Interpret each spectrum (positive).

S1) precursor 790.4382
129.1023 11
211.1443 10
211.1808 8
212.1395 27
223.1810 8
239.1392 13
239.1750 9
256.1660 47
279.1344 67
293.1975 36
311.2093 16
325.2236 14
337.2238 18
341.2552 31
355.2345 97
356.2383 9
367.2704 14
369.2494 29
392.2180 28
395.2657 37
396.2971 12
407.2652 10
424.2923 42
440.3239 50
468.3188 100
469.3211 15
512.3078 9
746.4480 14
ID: Mass differences fit CO2 to 746.4480. Eluted at 3.0 min.

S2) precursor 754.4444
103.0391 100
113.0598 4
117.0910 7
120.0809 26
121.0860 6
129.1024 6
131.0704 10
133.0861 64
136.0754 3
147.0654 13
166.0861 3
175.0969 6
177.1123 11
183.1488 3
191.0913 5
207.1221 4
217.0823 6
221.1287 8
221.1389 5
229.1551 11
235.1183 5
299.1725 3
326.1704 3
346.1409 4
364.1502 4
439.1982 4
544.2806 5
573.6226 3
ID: Fragments: 133.0861 C6H13O3+, 103.0391 C4H7O3+. Best ion formula, uncertain: C32H68NO18+. Estimated probability 0.87. Eluted at 3.3 min.

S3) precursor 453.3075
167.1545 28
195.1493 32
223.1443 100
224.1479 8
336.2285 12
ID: C23H41N4O5+; most likely C23H40N4O5 as [M+H]+. No structure assigned. Estimated probability 0.73. Eluted at 3.3 min.

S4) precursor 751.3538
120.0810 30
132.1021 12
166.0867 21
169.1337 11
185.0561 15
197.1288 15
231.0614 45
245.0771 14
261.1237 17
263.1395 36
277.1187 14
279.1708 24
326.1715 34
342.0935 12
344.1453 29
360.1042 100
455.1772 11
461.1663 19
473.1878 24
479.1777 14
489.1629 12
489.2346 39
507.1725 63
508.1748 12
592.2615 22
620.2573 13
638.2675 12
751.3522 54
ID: C34H51N6O13+; most likely C34H50N6O13 as [M+H]+. No structure assigned. This scan alone may not settle the call. Estimated probability 0.70. Eluted at 3.3 min.

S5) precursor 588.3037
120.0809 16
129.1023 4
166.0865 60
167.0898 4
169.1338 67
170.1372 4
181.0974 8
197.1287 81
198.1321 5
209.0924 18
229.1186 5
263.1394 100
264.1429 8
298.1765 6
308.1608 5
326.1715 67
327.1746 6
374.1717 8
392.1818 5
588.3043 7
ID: Peaks explained: 326.1715 C15H24N3O5+, 263.1394 C14H19N2O3+, 197.1287 C10H17N2O2+, 169.1338 C9H17N2O+. [M+H]+ of C29H41N5O8; probably CC(C)C(NC(=O)C1CCCN1)C(=O)NC(CCC(=O)O)C(=O)N1CCCC1C(=O)NC(Cc1ccccc1)C(=O)O or a near isomer. Likely class: Polypeptides. Estimated probability 0.80. Eluted at 2.9 min.
Structure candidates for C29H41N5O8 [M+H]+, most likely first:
0.80 CC(C)C(NC(=O)C1CCCN1)C(=O)NC(CCC(=O)O)C(=O)N1CCCC1C(=O)NC(Cc1ccccc1)C(=O)O
0.20 other

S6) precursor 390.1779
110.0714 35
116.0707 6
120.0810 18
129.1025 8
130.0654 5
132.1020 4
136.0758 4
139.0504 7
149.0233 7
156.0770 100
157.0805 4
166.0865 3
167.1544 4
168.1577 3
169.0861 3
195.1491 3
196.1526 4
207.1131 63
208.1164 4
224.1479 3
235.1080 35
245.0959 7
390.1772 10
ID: Tentatively NC(CO)C(=O)NC(Cc1ccccc1)C(=O)NC(Cc1cnc[nH]1)C(=O)O or a related isomer (C18H23N5O5, [M+H]+). Estimated probability 0.51. Eluted at 3.0 min.
Structure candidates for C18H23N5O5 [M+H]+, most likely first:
0.18 NC(CO)C(=O)NC(Cc1ccccc1)C(=O)NC(Cc1cnc[nH]1)C(=O)O
0.82 other

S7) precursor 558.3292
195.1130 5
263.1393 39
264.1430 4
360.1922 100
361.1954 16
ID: Fragment formulas: 360.1922 C19H26N3O4+, 263.1393 C14H19N2O3+, 195.1130 C10H15N2O2+. [M+H]+ of C29H43N5O6; probably CC(C)C(N)C(=O)NC(C(=O)N1CCCC1C(=O)N1CCCC1C(=O)NC(Cc1ccccc1)C(=O)O)C(C)C or a near isomer. Estimated probability 0.78. Eluted at 3.1 min.
Structure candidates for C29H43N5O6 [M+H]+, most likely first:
0.78 CC(C)C(N)C(=O)NC(C(=O)N1CCCC1C(=O)N1CCCC1C(=O)NC(Cc1ccccc1)C(=O)O)C(C)C
0.22 other

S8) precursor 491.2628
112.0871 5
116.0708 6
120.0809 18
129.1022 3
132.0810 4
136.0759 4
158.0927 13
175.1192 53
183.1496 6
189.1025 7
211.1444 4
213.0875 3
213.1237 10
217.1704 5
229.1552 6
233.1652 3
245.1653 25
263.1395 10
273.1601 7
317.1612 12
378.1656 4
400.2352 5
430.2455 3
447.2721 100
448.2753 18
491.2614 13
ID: Mass differences fit CO2 to 447.2721. Fragment formulas: 447.2721 C22H35N6O4+, 175.1192 C6H15N4O2+. C23H35N6O6+; most likely C23H34N6O6 as [M+H]+. No structure assigned. Estimated probability 0.90. Eluted at 3.1 min.

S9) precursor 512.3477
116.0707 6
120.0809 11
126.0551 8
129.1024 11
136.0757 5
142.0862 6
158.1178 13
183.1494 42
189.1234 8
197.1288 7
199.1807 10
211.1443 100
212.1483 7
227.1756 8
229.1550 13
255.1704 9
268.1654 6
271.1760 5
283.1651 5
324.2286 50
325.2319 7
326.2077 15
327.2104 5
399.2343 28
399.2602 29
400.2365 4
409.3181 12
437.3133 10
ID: By mass alone: 158.1178 C8H16NO2+, 142.0862 C7H12NO2+, 126.0551 C6H8NO2+, 116.0707 C5H10NO2+. Eluted at 3.1 min.

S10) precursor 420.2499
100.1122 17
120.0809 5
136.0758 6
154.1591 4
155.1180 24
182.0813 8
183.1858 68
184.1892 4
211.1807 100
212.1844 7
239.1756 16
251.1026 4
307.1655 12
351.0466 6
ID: Fragments: 211.1807 C12H23N2O+, 183.1858 C11H23N2+, 155.1180 C8H15N2O+, 100.1122 C6H14N+. Best ion formula, uncertain: C22H34N3O5+. Estimated probability 0.64. Eluted at 3.3 min.

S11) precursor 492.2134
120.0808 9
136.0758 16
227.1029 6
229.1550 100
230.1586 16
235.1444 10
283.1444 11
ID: Tentatively Tyr-Phe-Tyr, NC(Cc1ccc(O)cc1)C(=O)NC(Cc1ccccc1)C(=O)NC(Cc1ccc(O)cc1)C(=O)O or a related isomer (C27H29N3O6, [M+H]+). Estimated probability 0.52. Eluted at 3.2 min.
Structure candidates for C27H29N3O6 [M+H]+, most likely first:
0.27 Tyr-Phe-Tyr, NC(Cc1ccc(O)cc1)C(=O)NC(Cc1ccccc1)C(=O)NC(Cc1ccc(O)cc1)C(=O)O
0.09 Phe-Tyr-Tyr, NC(Cc1ccccc1)C(=O)NC(Cc1ccc(O)cc1)C(=O)NC(Cc1ccc(O)cc1)C(=O)O
0.64 other

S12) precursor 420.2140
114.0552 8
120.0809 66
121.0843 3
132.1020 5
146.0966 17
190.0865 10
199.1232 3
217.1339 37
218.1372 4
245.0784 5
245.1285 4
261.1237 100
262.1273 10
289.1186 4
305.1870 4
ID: Mass differences fit C8H13NO5 to 217.1339. Fragment formulas: 261.1237 C14H17N2O3+, 217.1339 C13H17N2O+, 146.0966 C10H12N+. C21H30N3O6+; most likely C21H29N3O6 as [M+H]+. No structure assigned. Estimated probability 0.89. Eluted at 3.4 min.

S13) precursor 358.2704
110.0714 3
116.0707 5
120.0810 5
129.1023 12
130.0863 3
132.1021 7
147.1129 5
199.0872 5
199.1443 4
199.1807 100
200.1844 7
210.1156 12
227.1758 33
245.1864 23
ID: Assigned ions: 227.1758 C12H23N2O2+, 199.1807 C11H23N2O+. C18H36N3O4+; most likely C18H35N3O4 as [M+H]+. No structure assigned. Estimated probability 0.95. Eluted at 3.1 min.
Structure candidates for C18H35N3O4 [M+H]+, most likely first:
0.17 Leu-leu-leu, CC(C)CC(N)C(=O)NC(CC(C)C)C(=O)NC(CC(C)C)C(=O)O
0.03 Ile-Ile-Ile, CCC(C)C(N)C(=O)NC(C(=O)NC(C(=O)O)C(C)CC)C(C)CC
0.80 other

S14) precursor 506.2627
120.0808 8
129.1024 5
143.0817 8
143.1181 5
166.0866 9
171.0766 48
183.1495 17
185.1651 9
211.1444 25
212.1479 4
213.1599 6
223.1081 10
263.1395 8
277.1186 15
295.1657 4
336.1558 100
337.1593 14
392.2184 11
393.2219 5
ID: By mass alone: 171.0766 C7H11N2O3+, 143.1181 C7H15N2O+, 143.0817 C6H11N2O2+. Eluted at 3.0 min.

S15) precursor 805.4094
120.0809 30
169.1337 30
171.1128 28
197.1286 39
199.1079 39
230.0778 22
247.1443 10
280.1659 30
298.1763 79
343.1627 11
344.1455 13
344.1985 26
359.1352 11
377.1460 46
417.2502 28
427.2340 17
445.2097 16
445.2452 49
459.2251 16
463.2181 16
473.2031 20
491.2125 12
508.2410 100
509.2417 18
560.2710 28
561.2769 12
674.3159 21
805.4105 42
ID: Main product ions: 298.1763 C14H24N3O4+, 280.1659 C14H22N3O3+, 199.1079 C9H15N2O3+, 197.1286 C10H17N2O2+, 171.1128 C8H15N2O2+, 169.1337 C9H17N2O+. Best ion formula, uncertain: C37H57N8O12+. Estimated probability 0.64. Eluted at 3.2 min.

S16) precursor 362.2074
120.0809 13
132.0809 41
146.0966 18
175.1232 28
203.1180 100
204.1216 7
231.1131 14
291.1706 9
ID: C19H28N3O4+; most likely C19H27N3O4 as [M+H]+. No structure assigned. Estimated probability 0.88. Eluted at 3.2 min.

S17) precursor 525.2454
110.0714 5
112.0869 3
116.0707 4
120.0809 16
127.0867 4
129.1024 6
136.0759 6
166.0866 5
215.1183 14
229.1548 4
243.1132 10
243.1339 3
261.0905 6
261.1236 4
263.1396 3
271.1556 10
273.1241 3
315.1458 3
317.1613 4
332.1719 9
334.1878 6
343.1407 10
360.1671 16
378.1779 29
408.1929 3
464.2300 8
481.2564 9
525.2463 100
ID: Mass differences fit CO2 to 481.2564. C26H33N6O6+; most likely C26H32N6O6 as [M+H]+. No structure assigned. Estimated probability 0.83. Eluted at 3.1 min.

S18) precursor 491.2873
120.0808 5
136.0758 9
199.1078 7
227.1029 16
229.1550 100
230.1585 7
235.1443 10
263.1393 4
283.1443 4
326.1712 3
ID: C25H39N4O6+; most likely C25H38N4O6 as [M+H]+. No structure assigned. Estimated probability 0.72. Eluted at 3.2 min.

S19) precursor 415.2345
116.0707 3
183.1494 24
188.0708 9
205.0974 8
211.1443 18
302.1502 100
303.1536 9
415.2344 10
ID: Fragment formulas: 302.1502 C16H20N3O3+, 211.1443 C11H19N2O2+, 205.0974 C11H13N2O2+, 188.0708 C11H10NO2+, 183.1494 C10H19N2O+. Tentatively CCC(C)C(N)C(=O)N1CCCC1C(=O)NC(Cc1c[nH]c2ccccc12)C(=O)O or a related isomer (C22H30N4O4, [M+H]+). Estimated probability 0.52. Eluted at 3.2 min.
Structure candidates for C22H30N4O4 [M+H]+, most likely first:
0.11 CC(C)CC(N)C(=O)N1CCCC1C(=O)NC(Cc1c[nH]c2ccccc12)C(=O)O
0.06 CCC(C)C(N)C(=O)N1CCCC1C(=O)NC(Cc1c[nH]c2ccccc12)C(=O)O
0.83 other

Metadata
Sample origin: Bacillus sp. OK077
Instrument: Q Exactive
Run details: material: culture supernatant; method: C18 reverse phase, positive mode, Q Exactive; extract: methanol-water (1:1); medium: R2A; strain: Bacillus sp. OK077
Dataset: Populus trees 153 microbial isolates
